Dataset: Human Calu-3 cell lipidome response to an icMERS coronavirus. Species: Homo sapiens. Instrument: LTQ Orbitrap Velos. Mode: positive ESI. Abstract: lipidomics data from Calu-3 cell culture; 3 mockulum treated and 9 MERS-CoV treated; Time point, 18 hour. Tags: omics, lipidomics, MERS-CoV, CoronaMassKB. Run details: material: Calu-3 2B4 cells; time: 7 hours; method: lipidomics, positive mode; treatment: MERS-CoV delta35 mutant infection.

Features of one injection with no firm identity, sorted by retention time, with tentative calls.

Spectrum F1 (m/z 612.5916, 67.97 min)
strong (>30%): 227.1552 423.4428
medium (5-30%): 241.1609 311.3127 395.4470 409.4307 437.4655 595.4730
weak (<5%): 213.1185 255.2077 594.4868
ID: Best ion formula, uncertain: C38H78NO4+.

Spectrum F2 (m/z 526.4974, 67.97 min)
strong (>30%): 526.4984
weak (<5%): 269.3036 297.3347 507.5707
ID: Likely inorganic or metal-containing ion. This scan alone may not settle the call.

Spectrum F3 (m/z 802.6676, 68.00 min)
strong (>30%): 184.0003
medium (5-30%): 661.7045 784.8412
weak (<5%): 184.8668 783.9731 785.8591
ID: Probably PC O-38:1, C46H92NO7P, as [M+H]+.
Peaks:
  184.0003 C3H7NO6P+
